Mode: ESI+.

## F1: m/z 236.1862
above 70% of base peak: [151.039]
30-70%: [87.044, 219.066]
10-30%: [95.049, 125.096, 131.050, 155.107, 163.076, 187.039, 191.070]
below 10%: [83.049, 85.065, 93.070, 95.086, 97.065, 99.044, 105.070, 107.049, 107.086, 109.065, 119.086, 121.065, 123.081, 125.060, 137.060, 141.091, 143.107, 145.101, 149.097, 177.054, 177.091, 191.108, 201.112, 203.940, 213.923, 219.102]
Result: No confident match or formula. Elutes at 1.3 min.

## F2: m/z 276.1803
above 70% of base peak: [84.081 [C5H10N+ (C8H16O5 lost)], 130.086 [C6H12NO2+ (C7H14O3 lost)], 230.139 [C11H20NO4+ (C2H6O lost)]]
30-70%: [99.081 [C6H11O+ (C7H15NO4 lost)]]
10-30%: [73.029 [C3H5O2+], 87.044 [C4H7O2+ (C9H19NO3 lost)], 99.044 [C5H7O2+ (C8H19NO3 lost)], 101.060 [C5H9O2+ (C8H17NO3 lost)], 102.091 [C5H12NO+ (C8H14O4 lost)], 151.075 [C9H11O2+ (C4H15NO3 lost)], 153.091, 172.097 [C8H14NO3+ (C5H12O2 lost)], 176.118, 189.021, 213.112 [C11H17O4+ (C2H9NO lost)], 219.031, 223.097, 231.031, 241.107]
below 10%: [81.070 [C6H9+ (C7H17NO5 lost)], 85.065 [C5H9O+ (C8H17NO4 lost)], 93.070 [C7H9+ (C6H17NO5 lost)], 95.049 [C6H7O+ (C7H19NO4 lost)], 97.065 [C6H9O+ (C7H17NO4 lost)], 119.086 [C9H11+ (C4H15NO5 lost)], 123.080, 125.060 [C7H9O2+ (C6H17NO3 lost)], 135.080 [C9H11O+ (C4H15NO4 lost)], 144.958, 159.117 [C12H15+ (CH11NO5 lost)], 181.086 [C10H13O3+ (C3H13NO2 lost)], 195.102 [C11H15O3+ (C2H11NO2 lost)], 201.021, 217.015, 231.142, 249.042]
Result: Ion formula probably C13H26NO5+. A better scan would help confirm this. Elutes at 1.3 min.

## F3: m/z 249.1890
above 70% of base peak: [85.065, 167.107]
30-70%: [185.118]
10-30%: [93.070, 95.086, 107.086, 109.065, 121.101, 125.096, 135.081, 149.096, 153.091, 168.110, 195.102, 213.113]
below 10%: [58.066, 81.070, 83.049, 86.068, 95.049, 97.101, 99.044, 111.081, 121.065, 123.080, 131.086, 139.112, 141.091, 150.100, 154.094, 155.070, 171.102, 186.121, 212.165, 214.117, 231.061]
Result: No confident match or formula. Elutes at 1.3 min.

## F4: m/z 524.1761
above 70% of base peak: [303.086 [C16H15O6+]]
10-30%: [151.039 [C8H7O3+], 304.089]
below 10%: [123.044 [C7H7O2+], 139.039 [C7H7O3+], 147.044, 163.039, 165.055 [C9H9O3+], 181.050 [C9H9O4+], 193.050, 285.076]
Result: Ion C24H30NO12+, likely [M+NH4]+ of C24H26O12; structure open. Elutes at 1.4 min.

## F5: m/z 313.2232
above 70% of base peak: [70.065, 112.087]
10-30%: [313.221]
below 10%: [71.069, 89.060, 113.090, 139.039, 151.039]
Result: Tentative formulas, best first: C15H29N4O3+ (score 0.88, explains 88%). If right, neutral C15H28N4O3, [M+H]+. Assuming C15H29N4O3+: fragment formulas: 139.039 C7H7O3+, 112.087 C5H10N3+, 70.065 C4H8N+. Elutes at 1.4 min.

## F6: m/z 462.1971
above 70% of base peak: [133.065 [C9H9O+]]
30-70%: [129.055 [C6H9O3+]]
10-30%: [69.034 [C4H5O+], 81.034 [C5H5O+], 99.044 [C5H7O2+], 167.071 [C9H11O3+], 205.086 [C12H13O3+], 235.097 [C13H15O4+], 265.107 [C14H17O5+ (C6H15NO6 lost)]]
below 10%: [85.029 [C4H5O2+], 87.044, 97.029 [C5H5O2+], 105.070 [C8H9+], 115.039 [C5H7O3+], 134.068, 139.039, 150.076, 159.081, 173.061, 187.075 [C12H11O2+], 219.102, 247.097 [C14H15O4+], 283.117, 447.347]
Result: Ion C20H32NO11+, likely [M+NH4]+ of C20H28O11; structure open. Elutes at 1.4 min.

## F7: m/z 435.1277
above 70% of base peak: [303.086 [C16H15O6+ (C5H8O4 lost)]]
30-70%: [151.039 [C8H7O3+], 223.095]
10-30%: [123.044 [C7H7O2+], 132.066, 139.040 [C7H7O3+], 147.045 [C9H7O2+], 225.111, 235.058, 304.090]
below 10%: [54.922, 56.976, 103.094, 107.049 [C7H7O+], 119.034, 127.040, 152.042, 163.039 [C9H7O3+], 165.055, 181.049 [C9H9O4+], 193.049 [C10H9O4+], 224.096, 233.078, 235.094, 241.016, 259.026, 307.873, 337.269]
Result: Ion C21H23O10+, likely [M+H]+ of C21H22O10; structure open. Elutes at 1.4 min.
Chance of each structure for C21H22O10 [M+H]+: OCC1OC2(Cc3c(cc(O)c4c3OC(c3ccc(O)c(O)c3)C(O)C4)O2)C(O)C1O 10%; Oc1ccc(C2Oc3c(c(O)cc4c3CC3(OCC(O)C(O)C3O)O4)CC2O)cc1O 8%; not listed 82%

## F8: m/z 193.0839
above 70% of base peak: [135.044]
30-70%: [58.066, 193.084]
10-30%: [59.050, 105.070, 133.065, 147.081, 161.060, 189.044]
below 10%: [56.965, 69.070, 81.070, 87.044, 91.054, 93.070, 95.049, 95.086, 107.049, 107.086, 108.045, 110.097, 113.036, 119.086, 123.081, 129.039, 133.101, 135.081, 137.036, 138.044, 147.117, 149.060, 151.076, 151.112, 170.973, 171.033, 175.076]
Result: Ion formula probably C9H14NaO3+. The call may need more than this one scan. Elutes at 1.4 min.

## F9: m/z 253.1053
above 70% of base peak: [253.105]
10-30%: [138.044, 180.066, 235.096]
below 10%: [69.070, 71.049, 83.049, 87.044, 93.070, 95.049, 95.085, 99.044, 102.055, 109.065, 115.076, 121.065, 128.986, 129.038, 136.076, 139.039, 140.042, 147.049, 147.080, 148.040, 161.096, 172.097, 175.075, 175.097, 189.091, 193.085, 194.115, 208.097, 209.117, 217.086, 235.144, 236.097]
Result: Ion formula C11H18NaO5+; adduct and structure open. A better scan would help confirm this. Elutes at 1.4 min.

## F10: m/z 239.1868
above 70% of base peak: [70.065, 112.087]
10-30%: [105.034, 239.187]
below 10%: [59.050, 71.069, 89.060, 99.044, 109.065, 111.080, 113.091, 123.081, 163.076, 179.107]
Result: Tentative formulas, best first: C12H23N4O+ (score 0.11, explains 64%). Small ions: 70.065 C4H8N+. Possible markers: 70.065 (proline immonium). Elutes at 1.4 min.

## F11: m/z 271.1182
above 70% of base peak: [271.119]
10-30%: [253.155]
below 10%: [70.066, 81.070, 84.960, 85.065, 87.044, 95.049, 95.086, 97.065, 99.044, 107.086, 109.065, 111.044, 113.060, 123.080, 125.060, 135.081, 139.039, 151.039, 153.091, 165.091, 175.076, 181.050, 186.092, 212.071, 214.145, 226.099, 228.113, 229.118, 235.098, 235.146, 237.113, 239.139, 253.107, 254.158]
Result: Losses from the precursor: H2O to 253.107, HNCO to 228.113, C6H10O4 to 125.060, C6H10O5 to 109.065. Small ions: 111.044 C6H7O2+, 107.086 C8H11+, 97.065 C6H9O+, 95.086 C7H11+, 87.044 C4H7O2+, 85.065 C5H9O+, 81.070 C6H9+, 70.066 C4H8N+. Elutes at 1.5 min.

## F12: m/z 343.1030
above 70% of base peak: [181.050 [C9H9O4+ (C6H10O5 lost)]]
30-70%: [105.034 [C7H5O+], 163.076 [C10H11O2+ (C5H8O7 lost)]]
10-30%: [87.044 [C4H7O2+], 89.060 [C4H9O2+], 133.086 [C6H13O3+], 182.053, 283.175]
below 10%: [69.034, 81.034 [C5H5O+], 85.029 [C4H5O2+], 95.049, 97.028, 99.044, 109.028 [C6H5O2+], 123.044, 127.039, 140.047, 155.070 [C8H11O3+ (C7H8O6 lost)], 164.079, 175.097 [C8H15O4+ (C7H4O5 lost)], 177.112, 183.101, 199.060, 211.144, 325.093 [C15H17O8+ (H2O lost)], 343.102 [C15H19O9+ precursor]]
Result: [M+H-H2O]+ of C15H20O10; a weak lead is COc1cc(C(=O)OCC2OC(O)C(O)C(O)C2O)cc(OC)c1O or something close to it. Likely class: Tannins. Elutes at 1.5 min.
Chance of each structure: COc1cc(C(=O)OCC2OC(O)C(O)C(O)C2O)cc(OC)c1O as [M+H-H2O]+ 54%; Benzoic acid + 1O, 2MeO, O-Hex, COc1cc(C(=O)OC2OC(CO)C(O)C(O)C2O)cc(OC)c1O as [M+H-H2O]+ 9%; COc1cc2cc(OC)c1OC1OC(COC2=O)C(O)C(O)C1O as [M+H]+ 3%; not listed 34%

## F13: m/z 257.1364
above 70% of base peak: [183.099 [C8H16NaO3+ (C3H6O2 lost)]]
30-70%: [223.097, 257.136 [C11H22NaO5+ precursor]]
10-30%: [95.049 [C6H7O+ (C5H15NaO4 lost)], 99.044 [C5H7O2+ (C6H15NaO3 lost)], 135.081 [C9H11O+ (C2H11NaO4 lost)], 181.086, 195.102, 241.107]
below 10%: [70.066, 71.050 [C4H7O+ (C7H15NaO4 lost)], 81.070 [C6H9+ (C5H13NaO5 lost)], 93.070 [C7H9+ (C4H13NaO5 lost)], 95.085 [C7H11+ (C4H11NaO5 lost)], 97.065 [C6H9O+ (C5H13NaO4 lost)], 109.065 [C7H9O+ (C4H13NaO4 lost)], 111.044 [C6H7O2+ (C5H15NaO3 lost)], 111.081 [C7H11O+ (C4H11NaO4 lost)], 112.087, 114.066, 121.065 [C8H9O+ (C3H13NaO4 lost)], 123.081, 125.060 [C7H9O2+ (C4H13NaO3 lost)], 140.069, 141.091 [C8H13O2+ (C3H9NaO3 lost)], 151.075 [C9H11O2+ (C2H11NaO3 lost)], 159.080, 161.096 [C11H13O+ (H9NaO4 lost)], 163.076, 177.091, 179.107 [C11H15O2+ (H7NaO3 lost)], 184.102, 193.122, 205.086, 221.118, 239.126 [C11H20NaO4+ (H2O lost)]]
Result: Ion formula probably C11H22NaO5+. A better scan would help confirm this. Elutes at 1.5 min.

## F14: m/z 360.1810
above 70% of base peak: [163.076 [C10H11O2+ (C10H15NO3 lost)], 181.050 [C9H9O4+ (C11H17NO lost)]]
30-70%: [105.034 [C7H5O+]]
10-30%: [85.028 [C4H5O2+], 129.018 [C5H5O4+], 185.081 [C9H13O4+ (C11H13NO lost)], 223.144]
below 10%: [66.982, 71.968, 81.070, 87.044, 95.049 [C6H7O+], 97.028 [C5H5O2+], 99.044 [C5H7O2+], 123.044, 127.076, 149.060 [C9H9O2+], 160.105, 164.079, 181.086 [C10H13O3+ (C10H13NO2 lost)], 191.068, 224.801, 285.104, 307.153]
Result: Ion C20H26NO5+, likely [M+NH4]+ of C20H22O5; structure open. Elutes at 1.5 min.
Chance of each structure for C20H22O5 [M+NH4]+: Di(propylene glycol) dibenzoate, CC(COCC(C)OC(=O)c1ccccc1)OC(=O)c1ccccc1 9%; 2-(2-benzoyloxypropoxy)propyl benzoate, CC(COC(=O)c1ccccc1)OCC(C)OC(=O)c1ccccc1 4%; 3-(3-benzoyloxypropoxy)propyl benzoate, O=C(OCCCOCCCOC(=O)c1ccccc1)c1ccccc1 4%; not listed 83%

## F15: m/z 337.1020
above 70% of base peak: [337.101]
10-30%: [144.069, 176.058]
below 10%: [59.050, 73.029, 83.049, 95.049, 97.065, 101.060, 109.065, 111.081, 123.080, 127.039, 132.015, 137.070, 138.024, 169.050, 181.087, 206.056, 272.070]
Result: Small ions: 111.081 C7H11O+, 109.065 C7H9O+, 101.060 C5H9O2+, 97.065 C6H9O+, 83.049 C5H7O+, 73.029 C3H5O2+, 59.050 C3H7O+. Elutes at 1.5 min.

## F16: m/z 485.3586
above 70% of base peak: [102.091 [C5H12NO+]]
30-70%: [485.359 [C26H49N2O6+ precursor]]
below 10%: [81.070, 84.081 [C5H10N+ tetrahydropyridinium (piperidine type)], 103.095, 123.117 [C9H15+], 128.107 [C7H14NO+], 140.069, 184.170 [C11H22NO+ from *C1CC(C)(C)N(CCO)C(C)(C)C1], 302.196 [C15H28NO5+ from *OC(=O)CCC(=O)OC1CC(C)(C)N(CCO)C(C)(C)C1]]
Result: Likely CC1(C)CC(OC(=O)CCC(=O)OC2CC(C)(C)N(CCO)C(C)(C)C2)CC(C)(C)N1CCO (C26H48N2O6, [M+H]+). Likely class: Piperidines. Elutes at 1.5 min.
Chance of each structure for C26H48N2O6 [M+H]+: CC1(C)CC(OC(=O)CCC(=O)OC2CC(C)(C)N(CCO)C(C)(C)C2)CC(C)(C)N1CCO 72%; CCON1C(C)(C)CC(OC(=O)CCC(=O)OC2CC(C)(C)N(OCC)C(C)(C)C2)CC1(C)C 4%; not listed 24%

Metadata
Sample origin: Homo sapiens
MS platform: Q Exactive
Method: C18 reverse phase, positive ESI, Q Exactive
Material: oral cavity swab
Extract: ethanol-water (9:1)
Time: day 6
